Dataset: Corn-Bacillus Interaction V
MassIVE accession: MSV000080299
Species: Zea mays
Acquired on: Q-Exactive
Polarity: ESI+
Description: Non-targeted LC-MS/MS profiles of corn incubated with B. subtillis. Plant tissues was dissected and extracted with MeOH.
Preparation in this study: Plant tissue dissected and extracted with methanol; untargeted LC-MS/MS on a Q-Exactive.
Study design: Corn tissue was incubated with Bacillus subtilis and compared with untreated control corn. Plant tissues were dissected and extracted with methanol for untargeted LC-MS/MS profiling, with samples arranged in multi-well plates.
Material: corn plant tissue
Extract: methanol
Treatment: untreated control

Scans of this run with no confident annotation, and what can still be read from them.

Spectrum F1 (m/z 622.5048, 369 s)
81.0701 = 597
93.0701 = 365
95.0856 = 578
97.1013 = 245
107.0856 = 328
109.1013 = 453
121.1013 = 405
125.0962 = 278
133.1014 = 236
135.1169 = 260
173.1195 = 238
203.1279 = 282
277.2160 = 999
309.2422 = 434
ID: Tentative composition C37H68NO6+.
Fragment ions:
81.0701 C6H9+
93.0701 C7H9+
95.0856 C7H11+
97.1013 C7H13+
107.0856 C8H11+
109.1013 C8H13+
121.1013 C9H13+
125.0962 C8H13O+
133.1014 C10H13+
135.1169 C10H15+
173.1195 C12H15N+•
203.1279 C10H19O4+
277.2160 C18H29O2+
309.2422 C19H33O3+

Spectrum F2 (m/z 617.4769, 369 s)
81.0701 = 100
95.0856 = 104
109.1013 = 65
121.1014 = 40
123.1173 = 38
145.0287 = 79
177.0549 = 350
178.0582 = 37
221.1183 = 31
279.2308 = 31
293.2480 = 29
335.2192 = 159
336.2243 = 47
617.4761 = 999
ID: Likely formula C36H66O6 ([M+Na]+, ion C36H66NaO6+). This scan alone may not settle the call.
Fragment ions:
81.0701 C6H9+
95.0856 C7H11+
109.1013 C8H13+
121.1014 C9H13+
123.1173 C9H15+
145.0287 C9H5O2+
177.0549 C10H9O3+
221.1183 C13H17O3+
293.2480 C19H33O2+
335.2192 C18H32NaO4+
617.4761 C36H66NaO6+ (precursor)

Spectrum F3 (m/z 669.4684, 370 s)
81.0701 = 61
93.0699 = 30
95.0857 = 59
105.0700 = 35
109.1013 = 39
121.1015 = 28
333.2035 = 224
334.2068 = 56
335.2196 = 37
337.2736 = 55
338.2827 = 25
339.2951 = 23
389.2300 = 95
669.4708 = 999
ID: Small ions: 121.1015 C9H13+, 109.1013 C8H13+, 105.0700 C8H9+, 95.0857 C7H11+, 93.0699 C7H9+, 81.0701 C6H9+. No confident formula. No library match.

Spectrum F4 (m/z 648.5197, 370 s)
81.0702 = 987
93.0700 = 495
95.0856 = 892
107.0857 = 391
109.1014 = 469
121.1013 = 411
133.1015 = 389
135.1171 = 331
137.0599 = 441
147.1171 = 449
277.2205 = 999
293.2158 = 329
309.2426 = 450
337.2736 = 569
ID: Tentative composition C39H70NO6+.
Fragment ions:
81.0702 C6H9+
93.0700 C7H9+
95.0856 C7H11+
107.0857 C8H11+
109.1014 C8H13+
121.1013 C9H13+
133.1015 C10H13+
135.1171 C10H15+
137.0599 C8H9O2+
147.1171 C11H15+
293.2158 C21H27N+•
309.2426 C19H33O3+
337.2736 C21H37O3+

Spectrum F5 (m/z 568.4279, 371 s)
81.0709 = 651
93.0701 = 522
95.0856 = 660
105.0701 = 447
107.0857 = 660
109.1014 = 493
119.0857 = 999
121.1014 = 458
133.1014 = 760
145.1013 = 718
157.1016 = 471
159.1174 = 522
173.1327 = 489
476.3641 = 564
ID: Small ions: 173.1327 C13H17+, 159.1174 C12H15+, 157.1016 C12H13+, 145.1013 C11H13+, 133.1014 C10H13+, 121.1014 C9H13+, 119.0857 C9H11+, 109.1014 C8H13+, 107.0857 C8H11+, 105.0701 C8H9+, 95.0856 C7H11+, 93.0701 C7H9+. Formula candidates: C36H59NO2P+, score 0.10. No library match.

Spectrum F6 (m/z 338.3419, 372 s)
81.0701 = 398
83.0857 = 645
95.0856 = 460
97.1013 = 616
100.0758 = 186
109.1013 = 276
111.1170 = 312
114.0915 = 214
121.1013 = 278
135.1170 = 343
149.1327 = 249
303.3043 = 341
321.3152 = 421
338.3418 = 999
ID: Likely formula C22H43NO ([M+H]+, ion C22H44NO+). Class: Fatty Acyls.
Fragment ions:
81.0701 C6H9+
83.0857 C6H11+
95.0856 C7H11+
97.1013 C7H13+
100.0758 C5H10NO+
109.1013 C8H13+
111.1170 C8H15+
114.0915 C6H12NO+
121.1013 C9H13+
135.1170 C10H15+
149.1327 C11H17+
303.3043 C22H39+
321.3152 C22H41O+
338.3418 C22H44NO+ (precursor)

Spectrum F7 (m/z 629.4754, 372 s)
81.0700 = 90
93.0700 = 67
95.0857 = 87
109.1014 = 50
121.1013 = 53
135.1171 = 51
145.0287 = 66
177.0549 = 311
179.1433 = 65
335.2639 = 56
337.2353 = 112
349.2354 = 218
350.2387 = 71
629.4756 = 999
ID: Tentative composition C37H66NaO6+.
Fragment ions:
81.0700 C6H9+
93.0700 C7H9+
95.0857 C7H11+
109.1014 C8H13+
121.1013 C9H13+
135.1171 C10H15+
145.0287 C9H5O2+
177.0549 C10H9O3+
179.1433 C12H19O+
337.2353 C18H34NaO4+
349.2354 C19H34NaO4+
629.4756 C37H66NaO6+ (precursor)
Chance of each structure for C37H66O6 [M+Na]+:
7% Asiminenin A, CCCCCCCCCCC=CCCC(O)C1CCC(C(O)CCCCCCCCCCC(O)CC2=CC(C)OC2=O)O1
5% Reticulatacin-10-one, CCCCCCCCCCCCC(O)C1CCC(C(O)CCCCCCC(=O)CCCCCCCC2=CC(C)OC2=O)O1
4% gigantrionenin, CCCCCCCCCCCCC=CCCC(O)C(O)CCC(O)C1CCC(CCCCCCCC2=CC(C)OC2=O)O1
4% Membranacin, CCCCCCCCCCC(O)C1CCC(C2CCC(C(O)CCCCCCCCCCCCC3=CC(C)OC3=O)O2)O1
3% Coriadienin, CCCCCCCCCCCCC(O)C(O)CCC=CCCC=CCCC(O)CCCCCC(O)CC1=CC(C)OC1=O
77% not listed

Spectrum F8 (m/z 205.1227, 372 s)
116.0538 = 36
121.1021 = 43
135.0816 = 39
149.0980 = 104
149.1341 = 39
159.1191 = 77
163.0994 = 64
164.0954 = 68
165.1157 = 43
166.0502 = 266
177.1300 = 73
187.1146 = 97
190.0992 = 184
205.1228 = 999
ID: The ion is C13H17O2+. This scan alone may not settle the call.

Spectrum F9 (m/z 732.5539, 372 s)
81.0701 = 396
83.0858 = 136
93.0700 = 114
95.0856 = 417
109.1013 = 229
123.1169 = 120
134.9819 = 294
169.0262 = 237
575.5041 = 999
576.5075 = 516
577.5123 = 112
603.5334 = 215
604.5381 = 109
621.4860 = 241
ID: Tentative composition C40H79NO8P+.
Fragment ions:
81.0701 C6H9+
83.0858 C6H11+
93.0700 C7H9+
95.0856 C7H11+
109.1013 C8H13+
123.1169 C9H15+
169.0262 C4H10O5P+
575.5041 C37H67O4+
603.5334 C39H71O4+
621.4860 C34H70O7P+

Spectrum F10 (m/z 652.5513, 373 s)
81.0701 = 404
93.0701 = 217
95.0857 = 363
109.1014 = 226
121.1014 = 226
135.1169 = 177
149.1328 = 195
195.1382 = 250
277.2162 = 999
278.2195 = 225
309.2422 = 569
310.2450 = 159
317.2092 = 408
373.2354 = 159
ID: Tentative composition C39H74NO6+. The call may need more than this one scan.
Fragment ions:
81.0701 C6H9+
93.0701 C7H9+
95.0857 C7H11+
109.1014 C8H13+
121.1014 C9H13+
135.1169 C10H15+
149.1328 C11H17+
195.1382 C12H19O2+
277.2162 C18H29O2+
309.2422 C19H33O3+

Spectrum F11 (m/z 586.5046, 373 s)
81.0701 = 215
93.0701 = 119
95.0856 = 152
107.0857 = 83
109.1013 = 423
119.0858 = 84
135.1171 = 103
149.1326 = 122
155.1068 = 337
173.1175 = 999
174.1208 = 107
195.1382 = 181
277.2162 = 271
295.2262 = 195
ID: Tentative composition C34H68NO6+.
Fragment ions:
81.0701 C6H9+
93.0701 C7H9+
95.0856 C7H11+
107.0857 C8H11+
109.1013 C8H13+
119.0858 C9H11+
135.1171 C10H15+
149.1326 C11H17+
155.1068 C9H15O2+
173.1175 C9H17O3+
195.1382 C12H19O2+
277.2162 C18H29O2+
295.2262 C18H31O3+

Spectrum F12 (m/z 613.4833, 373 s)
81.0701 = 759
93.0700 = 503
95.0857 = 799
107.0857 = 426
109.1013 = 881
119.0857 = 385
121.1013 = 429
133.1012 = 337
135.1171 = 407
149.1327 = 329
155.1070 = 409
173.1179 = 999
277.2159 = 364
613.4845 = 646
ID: Likely formula C39H64O5 ([M+H]+, ion C39H65O5+).
Fragment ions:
81.0701 C6H9+
93.0700 C7H9+
95.0857 C7H11+
107.0857 C8H11+
109.1013 C8H13+
119.0857 C9H11+
121.1013 C9H13+
133.1012 C10H13+
135.1171 C10H15+
149.1327 C11H17+
155.1070 C9H15O2+
173.1179 C9H17O3+
277.2159 C18H29O2+
613.4845 C39H65O5+ (precursor)

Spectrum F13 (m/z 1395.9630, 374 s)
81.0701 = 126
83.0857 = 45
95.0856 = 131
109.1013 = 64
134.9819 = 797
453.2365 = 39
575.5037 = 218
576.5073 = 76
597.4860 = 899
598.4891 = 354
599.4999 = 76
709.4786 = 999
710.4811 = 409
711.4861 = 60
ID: The ion is C76H142NaO16P2+. Another ion of the same compound would help confirm this. Some main peaks are unassigned, so the spectrum may be mixed.

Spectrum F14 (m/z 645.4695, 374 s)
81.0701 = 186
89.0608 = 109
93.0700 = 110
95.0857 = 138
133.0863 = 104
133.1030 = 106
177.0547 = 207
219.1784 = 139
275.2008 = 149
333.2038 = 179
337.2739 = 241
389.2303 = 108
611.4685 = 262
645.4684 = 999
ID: Likely formula C37H66O7 ([M+Na]+, ion C37H66NaO7+).
Fragment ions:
81.0701 C6H9+
93.0700 C7H9+
95.0857 C7H11+
177.0547 C10H9O3+
275.2008 C18H27O2+
333.2038 C18H30NaO4+
337.2739 C21H37O3+
389.2303 C21H34NaO5+
645.4684 C37H66NaO7+ (precursor)

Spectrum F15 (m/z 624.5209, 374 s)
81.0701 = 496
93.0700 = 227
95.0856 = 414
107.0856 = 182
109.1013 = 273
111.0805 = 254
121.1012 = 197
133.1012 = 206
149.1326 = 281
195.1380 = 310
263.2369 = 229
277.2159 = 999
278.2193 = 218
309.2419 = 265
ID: Likely formula C37H66O6 ([M+NH4]+, ion C37H70NO6+).
Fragment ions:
81.0701 C6H9+
93.0700 C7H9+
95.0856 C7H11+
107.0856 C8H11+
109.1013 C8H13+
111.0805 C7H11O+
121.1012 C9H13+
133.1012 C10H13+
149.1326 C11H17+
195.1380 C12H19O2+
263.2369 C18H31O+
277.2159 C18H29O2+
309.2419 C19H33O3+

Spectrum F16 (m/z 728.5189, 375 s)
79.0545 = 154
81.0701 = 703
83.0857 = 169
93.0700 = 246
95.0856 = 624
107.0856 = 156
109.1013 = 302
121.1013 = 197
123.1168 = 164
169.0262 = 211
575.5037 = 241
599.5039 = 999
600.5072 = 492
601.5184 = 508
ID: Likely CCCCCC=CCC=CCCCCCCCC(=O)OCC(COP(=O)(O)OC)OC(=O)CCCCCCCC=CCC=CCCCCC or a close isomer (C40H71O8P, [M+NH4]+).
Fragment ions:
79.0545 C6H7+
81.0701 C6H9+
83.0857 C6H11+
93.0700 C7H9+
95.0856 C7H11+
107.0856 C8H11+
109.1013 C8H13+
121.1013 C9H13+
123.1168 C9H15+
169.0262 C4H10O5P+
575.5037 C37H67O4+
599.5039 C39H67O4+
601.5184 C39H69O4+
Chance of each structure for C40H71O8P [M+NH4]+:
71% CCCCCC=CCC=CCCCCCCCC(=O)OCC(COP(=O)(O)OC)OC(=O)CCCCCCCC=CCC=CCCCCC
3% CCC=CCC=CCC=CCCCCCCCCCC(=O)OC(COC(=O)CCCCCCCC=CCCCCCC)COP(=O)(O)OC
26% not listed

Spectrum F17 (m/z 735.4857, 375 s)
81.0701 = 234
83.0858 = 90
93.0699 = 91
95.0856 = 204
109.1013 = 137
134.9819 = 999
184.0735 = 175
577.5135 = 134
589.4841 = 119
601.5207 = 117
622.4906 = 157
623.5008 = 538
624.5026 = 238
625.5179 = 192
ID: Small ions: 109.1013 C8H13+, 95.0856 C7H11+, 93.0699 C7H9+, 83.0858 C6H11+, 81.0701 C6H9+. No confident formula. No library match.

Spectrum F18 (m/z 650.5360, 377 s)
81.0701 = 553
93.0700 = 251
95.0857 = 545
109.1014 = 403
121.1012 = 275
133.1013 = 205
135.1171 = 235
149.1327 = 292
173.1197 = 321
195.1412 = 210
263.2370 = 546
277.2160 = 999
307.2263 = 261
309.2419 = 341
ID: Tentative composition C39H72NO6+.
Fragment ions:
81.0701 C6H9+
93.0700 C7H9+
95.0857 C7H11+
109.1014 C8H13+
121.1012 C9H13+
133.1013 C10H13+
135.1171 C10H15+
149.1327 C11H17+
173.1197 C12H15N+•
263.2370 C18H31O+
277.2160 C18H29O2+
307.2263 C19H31O3+
309.2419 C19H33O3+

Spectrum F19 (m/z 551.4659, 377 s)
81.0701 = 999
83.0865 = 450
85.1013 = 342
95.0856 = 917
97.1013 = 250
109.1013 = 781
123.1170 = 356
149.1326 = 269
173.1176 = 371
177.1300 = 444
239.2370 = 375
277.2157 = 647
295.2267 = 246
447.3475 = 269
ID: Tentative composition C34H63O5+.
Fragment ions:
81.0701 C6H9+
83.0865 C6H11+
85.1013 C6H13+
95.0856 C7H11+
97.1013 C7H13+
109.1013 C8H13+
123.1170 C9H15+
149.1326 C11H17+
173.1176 C9H17O3+
239.2370 C16H31O+
277.2157 C18H29O2+
295.2267 C18H31O3+

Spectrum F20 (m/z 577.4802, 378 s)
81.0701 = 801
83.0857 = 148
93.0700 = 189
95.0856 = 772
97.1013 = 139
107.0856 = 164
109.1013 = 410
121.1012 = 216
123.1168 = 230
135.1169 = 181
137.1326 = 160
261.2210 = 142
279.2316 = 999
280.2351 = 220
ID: Tentative composition C36H65O5+.
Fragment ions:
81.0701 C6H9+
83.0857 C6H11+
93.0700 C7H9+
95.0856 C7H11+
97.1013 C7H13+
107.0856 C8H11+
109.1013 C8H13+
121.1012 C9H13+
123.1168 C9H15+
135.1169 C10H15+
137.1326 C10H17+
261.2210 C18H29O+
279.2316 C18H31O2+

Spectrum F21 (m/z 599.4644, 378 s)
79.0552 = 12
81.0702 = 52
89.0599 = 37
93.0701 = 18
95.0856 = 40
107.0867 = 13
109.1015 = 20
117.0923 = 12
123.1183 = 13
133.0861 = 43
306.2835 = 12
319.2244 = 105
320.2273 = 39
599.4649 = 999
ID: Tentative composition C38H63O5+. Another ion of the same compound would help confirm this.
Fragment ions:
79.0552 C6H7+
81.0702 C6H9+
93.0701 C7H9+
95.0856 C7H11+
109.1015 C8H13+
599.4649 C38H63O5+ (precursor)

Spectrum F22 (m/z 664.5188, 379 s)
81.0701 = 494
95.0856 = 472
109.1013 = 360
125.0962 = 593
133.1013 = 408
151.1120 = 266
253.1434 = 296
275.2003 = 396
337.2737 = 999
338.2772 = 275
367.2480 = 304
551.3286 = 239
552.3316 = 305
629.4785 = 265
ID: Tentative composition C39H70NO7+.
Fragment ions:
81.0701 C6H9+
95.0856 C7H11+
109.1013 C8H13+
125.0962 C8H13O+
133.1013 C10H13+
151.1120 C10H15O+
253.1434 C14H21O4+
275.2003 C18H27O2+
337.2737 C21H37O3+
367.2480 C21H35O5+
629.4785 C39H65O6+

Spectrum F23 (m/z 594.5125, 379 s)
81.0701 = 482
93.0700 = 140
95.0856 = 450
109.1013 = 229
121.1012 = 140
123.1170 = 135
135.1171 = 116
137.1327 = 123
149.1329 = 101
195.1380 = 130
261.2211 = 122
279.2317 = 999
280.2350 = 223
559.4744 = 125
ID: Tentative composition C36H68NO5+.
Fragment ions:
81.0701 C6H9+
93.0700 C7H9+
95.0856 C7H11+
109.1013 C8H13+
121.1012 C9H13+
123.1170 C9H15+
135.1171 C10H15+
137.1327 C10H17+
149.1329 C11H17+
195.1380 C12H19O2+
261.2211 C18H29O+
279.2317 C18H31O2+
559.4744 C36H63O4+

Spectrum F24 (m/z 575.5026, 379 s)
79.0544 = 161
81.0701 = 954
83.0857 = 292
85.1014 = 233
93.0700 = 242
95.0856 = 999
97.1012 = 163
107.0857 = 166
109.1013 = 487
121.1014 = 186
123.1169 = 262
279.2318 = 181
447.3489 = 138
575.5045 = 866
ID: Formula candidates: C37H67O4+, score 0.82. If C37H67O4+: fragments: 447.3489 C28H47O4+, 279.2318 C18H31O2+, 123.1169 C9H15+, 121.1014 C9H13+, 109.1013 C8H13+, 107.0857 C8H11+, 97.1012 C7H13+, 95.0856 C7H11+, 93.0700 C7H9+, 85.1014 C6H13+, 83.0857 C6H11+, 81.0701 C6H9+, 79.0544 C6H7+. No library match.

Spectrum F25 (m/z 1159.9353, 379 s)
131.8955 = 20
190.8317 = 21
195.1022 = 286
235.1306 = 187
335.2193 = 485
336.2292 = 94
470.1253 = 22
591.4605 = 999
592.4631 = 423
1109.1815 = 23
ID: Tentative composition C68H128NaO12+. Some main peaks are unassigned, so the spectrum may be mixed.

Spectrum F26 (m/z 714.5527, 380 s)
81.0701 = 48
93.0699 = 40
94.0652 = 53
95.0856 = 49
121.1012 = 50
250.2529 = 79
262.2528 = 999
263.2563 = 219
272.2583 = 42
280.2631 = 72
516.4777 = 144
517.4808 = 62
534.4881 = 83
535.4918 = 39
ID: Tentatively the lipid HexCer 34:2;O3 (C40H75NO9, [M+H]+).
Fragment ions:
81.0701 C6H9+
94.0652 C6H8N+
95.0856 C7H11+
121.1012 C9H13+
250.2529 C17H32N+
262.2528 C18H32N+
272.2583 C16H34NO2+
280.2631 C18H34NO+
516.4777 C34H62NO2+
534.4881 C34H64NO3+

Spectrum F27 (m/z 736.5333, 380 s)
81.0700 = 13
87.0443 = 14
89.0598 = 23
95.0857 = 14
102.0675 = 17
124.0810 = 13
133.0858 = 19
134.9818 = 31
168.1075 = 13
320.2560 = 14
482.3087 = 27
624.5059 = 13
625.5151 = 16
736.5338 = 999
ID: The ion is C40H75NNaO9+. Class: Sphingolipids.
Fragment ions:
81.0700 C6H9+
87.0443 C4H7O2+
95.0857 C7H11+
320.2560 C18H35NNaO2+
482.3087 C24H45NNaO7+
624.5059 C33H70NO9+
625.5151 C39H70NaO4+
736.5338 C40H75NNaO9+ (precursor)

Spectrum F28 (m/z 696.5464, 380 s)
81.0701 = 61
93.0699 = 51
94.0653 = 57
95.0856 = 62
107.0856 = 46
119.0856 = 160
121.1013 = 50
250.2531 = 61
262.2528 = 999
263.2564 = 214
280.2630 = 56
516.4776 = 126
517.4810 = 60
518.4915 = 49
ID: Tentatively the lipid HexCer 34:3;O2 (C40H73NO8, [M+H]+).
Fragment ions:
81.0701 C6H9+
93.0699 C7H9+
94.0653 C6H8N+
95.0856 C7H11+
107.0856 C8H11+
119.0856 C9H11+
121.1013 C9H13+
250.2531 C17H32N+
262.2528 C18H32N+
280.2630 C18H34NO+
516.4776 C34H62NO2+
518.4915 C34H64NO2+

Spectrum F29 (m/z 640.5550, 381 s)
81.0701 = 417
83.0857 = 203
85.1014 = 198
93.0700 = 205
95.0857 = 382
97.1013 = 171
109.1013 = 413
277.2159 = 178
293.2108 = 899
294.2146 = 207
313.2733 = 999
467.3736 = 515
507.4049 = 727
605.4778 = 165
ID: Small ions: 109.1013 C8H13+, 97.1013 C7H13+, 95.0857 C7H11+, 93.0700 C7H9+, 85.1014 C6H13+, 83.0857 C6H11+, 81.0701 C6H9+. Formula candidates: C38H74NO6+, score 0.11. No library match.
